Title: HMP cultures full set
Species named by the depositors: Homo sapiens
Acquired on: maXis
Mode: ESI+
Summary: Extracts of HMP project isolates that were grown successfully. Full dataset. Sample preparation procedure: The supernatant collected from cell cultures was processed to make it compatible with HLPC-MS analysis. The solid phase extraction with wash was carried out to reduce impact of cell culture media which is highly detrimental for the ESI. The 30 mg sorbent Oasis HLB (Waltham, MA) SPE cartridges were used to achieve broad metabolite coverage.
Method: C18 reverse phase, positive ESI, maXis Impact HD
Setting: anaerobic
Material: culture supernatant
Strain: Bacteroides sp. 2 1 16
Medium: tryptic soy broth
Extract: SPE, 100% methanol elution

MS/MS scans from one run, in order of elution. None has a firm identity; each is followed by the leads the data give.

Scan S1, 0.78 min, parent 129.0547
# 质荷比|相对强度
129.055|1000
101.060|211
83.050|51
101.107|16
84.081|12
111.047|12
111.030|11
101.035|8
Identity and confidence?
C6H9O3+; most likely C6H8O3 as [M+H]+. No structure assigned. Estimated probability 0.89.

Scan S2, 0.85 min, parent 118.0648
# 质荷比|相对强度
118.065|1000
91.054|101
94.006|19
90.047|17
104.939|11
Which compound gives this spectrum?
Composition C8H8N+; not identified further. A better scan would help confirm this. Estimated probability 0.98.

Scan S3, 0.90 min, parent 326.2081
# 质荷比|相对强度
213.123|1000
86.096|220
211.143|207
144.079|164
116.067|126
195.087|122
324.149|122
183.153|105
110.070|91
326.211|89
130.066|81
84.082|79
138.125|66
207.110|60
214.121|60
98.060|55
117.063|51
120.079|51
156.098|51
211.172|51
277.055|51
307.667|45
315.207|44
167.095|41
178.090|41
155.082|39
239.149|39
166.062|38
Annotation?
Tentatively Ile-Pro-Pro, CCC(C)C(N)C(=O)N1CCCC1C(=O)N1CCCC1C(=O)O or a related isomer (C16H27N3O4, [M+H]+). Likely class: Polypeptides. Estimated probability 0.51.
Candidates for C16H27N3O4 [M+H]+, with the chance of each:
Leu-Pro-Pro, CC(C)CC(N)C(=O)N1CCCC1C(=O)N1CCCC1C(=O)O: 0.30
Ile-Pro-Pro, CCC(C)C(N)C(=O)N1CCCC1C(=O)N1CCCC1C(=O)O: 0.30
other: 0.40

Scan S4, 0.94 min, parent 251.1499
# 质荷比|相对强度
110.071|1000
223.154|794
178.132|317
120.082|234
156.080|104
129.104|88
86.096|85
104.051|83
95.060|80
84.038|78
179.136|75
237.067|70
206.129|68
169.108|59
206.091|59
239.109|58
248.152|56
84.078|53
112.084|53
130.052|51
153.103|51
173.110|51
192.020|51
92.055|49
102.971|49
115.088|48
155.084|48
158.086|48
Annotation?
C12H19N4O2+; most likely C12H18N4O2 as [M+H]+. No structure assigned. Likely class: Carboxylic acids and derivatives. A better scan would help confirm this. Estimated probability 0.85.
Candidates, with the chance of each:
Histidinyl-Isoleucine, CCC(C)C(NC(=O)C(N)Cc1c[nH]cn1)C(=O)O as [M+H-H2O]+: 0.16
Cyclo(histidyl-leucyl), CC(C)CC1NC(=O)C(Cc2cnc[nH]2)NC1=O as [M+H]+: 0.14
Histidinyl-Leucine, CC(C)CC(NC(=O)C(N)Cc1c[nH]cn1)C(=O)O as [M+H-H2O]+: 0.11
other: 0.59

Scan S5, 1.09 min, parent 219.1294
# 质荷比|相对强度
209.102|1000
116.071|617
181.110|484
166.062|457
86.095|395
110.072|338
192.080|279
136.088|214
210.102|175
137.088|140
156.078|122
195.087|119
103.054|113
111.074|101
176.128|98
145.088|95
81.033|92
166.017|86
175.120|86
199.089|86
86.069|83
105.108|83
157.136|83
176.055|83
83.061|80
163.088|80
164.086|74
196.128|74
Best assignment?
Low-mass fragments fit 83.061 C4H7N2+.

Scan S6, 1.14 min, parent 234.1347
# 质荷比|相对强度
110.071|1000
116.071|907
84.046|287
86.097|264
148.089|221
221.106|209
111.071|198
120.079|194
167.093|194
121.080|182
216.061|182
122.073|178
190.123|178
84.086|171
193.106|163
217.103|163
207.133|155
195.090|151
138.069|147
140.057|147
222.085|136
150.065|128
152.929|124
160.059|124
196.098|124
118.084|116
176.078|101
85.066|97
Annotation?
Low-mass fragments fit 116.071 C5H10NO2+, 86.097 C5H12N+. Possible markers: 86.097 (leucine or isoleucine immonium).

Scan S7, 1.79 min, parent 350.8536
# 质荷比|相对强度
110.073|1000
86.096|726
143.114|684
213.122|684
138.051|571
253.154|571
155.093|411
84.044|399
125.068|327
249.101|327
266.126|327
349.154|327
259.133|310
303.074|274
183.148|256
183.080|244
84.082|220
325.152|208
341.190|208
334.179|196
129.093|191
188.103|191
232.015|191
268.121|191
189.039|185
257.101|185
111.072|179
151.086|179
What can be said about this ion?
Low-mass fragments fit 86.096 C5H12N+, 84.044 C4H6NO+. Possible markers: 86.096 (leucine or isoleucine immonium), 84.044 (glutamate or glutamine fragment).

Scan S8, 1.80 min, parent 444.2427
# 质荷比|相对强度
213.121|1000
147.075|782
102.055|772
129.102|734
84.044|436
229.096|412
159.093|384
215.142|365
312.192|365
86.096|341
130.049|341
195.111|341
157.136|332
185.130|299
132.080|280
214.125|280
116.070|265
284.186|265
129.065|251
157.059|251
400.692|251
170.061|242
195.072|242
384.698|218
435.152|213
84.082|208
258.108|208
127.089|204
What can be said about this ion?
C19H34N5O7+; most likely C19H33N5O7 as [M+H]+. No structure assigned. A better scan would help confirm this. Estimated probability 0.85.

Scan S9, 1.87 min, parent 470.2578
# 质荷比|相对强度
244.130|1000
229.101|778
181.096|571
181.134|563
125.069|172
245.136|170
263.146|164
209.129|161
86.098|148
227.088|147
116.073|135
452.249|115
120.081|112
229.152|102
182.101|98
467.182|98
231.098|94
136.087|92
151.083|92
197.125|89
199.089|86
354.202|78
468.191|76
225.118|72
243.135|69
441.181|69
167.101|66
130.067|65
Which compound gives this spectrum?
Neutral losses: H2O to 452.249. Low-mass fragments fit 120.081 C8H10N+.

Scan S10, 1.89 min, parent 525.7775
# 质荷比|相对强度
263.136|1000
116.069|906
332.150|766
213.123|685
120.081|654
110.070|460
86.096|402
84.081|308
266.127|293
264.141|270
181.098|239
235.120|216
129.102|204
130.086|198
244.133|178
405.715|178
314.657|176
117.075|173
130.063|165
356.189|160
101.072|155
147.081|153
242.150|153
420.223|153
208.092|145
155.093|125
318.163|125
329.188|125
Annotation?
Low-mass fragments fit 120.081 C8H10N+, 116.069 C5H10NO2+, 86.096 C5H12N+, 84.081 C5H10N+. Possible markers: 120.081 (phenylalanine immonium), 86.096 (leucine or isoleucine immonium), 84.081 (lysine or pipecolate immonium).

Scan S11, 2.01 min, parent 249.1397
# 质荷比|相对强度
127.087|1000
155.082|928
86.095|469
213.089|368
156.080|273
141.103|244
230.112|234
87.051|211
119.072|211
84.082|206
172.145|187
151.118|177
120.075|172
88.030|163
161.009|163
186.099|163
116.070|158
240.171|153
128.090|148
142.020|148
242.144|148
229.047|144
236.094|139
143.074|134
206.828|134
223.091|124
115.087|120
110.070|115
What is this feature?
Low-mass fragments fit 156.080 C11H10N+, 141.103 C7H13N2O+, 115.087 C5H11N2O+, 86.095 C5H12N+. Possible markers: 86.095 (leucine or isoleucine immonium).

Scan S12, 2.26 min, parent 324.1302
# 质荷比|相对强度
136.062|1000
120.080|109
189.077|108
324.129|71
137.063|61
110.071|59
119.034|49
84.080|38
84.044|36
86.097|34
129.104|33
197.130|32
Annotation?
[M+H]+ of C13H17N5O5; probably CCOC1OC2C(CO)OC(n3cnc4c(N)ncnc43)C2O1 or a near isomer. Likely class: Purine nucleosides. Estimated probability 0.75.
Candidates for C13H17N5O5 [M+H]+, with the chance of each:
CCOC1OC2C(CO)OC(n3cnc4c(N)ncnc43)C2O1: 0.18
CCC(=O)OC1C(O)C(CO)OC1n1cnc2c(N)ncnc21: 0.06
other: 0.76

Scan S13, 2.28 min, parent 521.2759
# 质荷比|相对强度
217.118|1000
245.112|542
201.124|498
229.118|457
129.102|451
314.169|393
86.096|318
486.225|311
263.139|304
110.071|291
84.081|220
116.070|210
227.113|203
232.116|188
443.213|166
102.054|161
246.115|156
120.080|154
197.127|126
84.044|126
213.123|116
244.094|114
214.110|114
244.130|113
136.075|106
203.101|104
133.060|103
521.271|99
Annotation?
Low-mass fragments fit 120.080 C8H10N+, 116.070 C5H10NO2+, 102.054 C4H8NO2+, 86.096 C5H12N+, 84.081 C5H10N+, 84.044 C4H6NO+. Possible markers: 120.080 (phenylalanine immonium), 86.096 (leucine or isoleucine immonium), 84.081 (lysine or pipecolate immonium).

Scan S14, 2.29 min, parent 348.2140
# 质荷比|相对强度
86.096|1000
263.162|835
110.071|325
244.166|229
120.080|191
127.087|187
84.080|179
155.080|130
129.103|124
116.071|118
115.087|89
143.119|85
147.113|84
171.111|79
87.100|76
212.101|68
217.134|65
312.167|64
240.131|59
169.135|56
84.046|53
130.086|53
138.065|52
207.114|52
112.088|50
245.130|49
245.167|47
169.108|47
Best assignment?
Low-mass fragments fit 143.119 C7H15N2O+, 129.103 C6H13N2O+, 127.087 C6H11N2O+, 120.080 C8H10N+, 116.071 C5H10NO2+, 115.087 C5H11N2O+, 86.096 C5H12N+, 84.080 C5H10N+. Possible markers: 120.080 (phenylalanine immonium), 86.096 (leucine or isoleucine immonium), 84.080 (lysine or pipecolate immonium).

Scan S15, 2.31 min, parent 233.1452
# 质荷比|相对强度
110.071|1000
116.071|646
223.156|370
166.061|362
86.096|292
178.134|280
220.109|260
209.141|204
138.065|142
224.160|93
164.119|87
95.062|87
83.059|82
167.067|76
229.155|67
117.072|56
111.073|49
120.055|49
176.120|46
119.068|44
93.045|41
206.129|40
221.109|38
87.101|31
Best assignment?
No annotation.
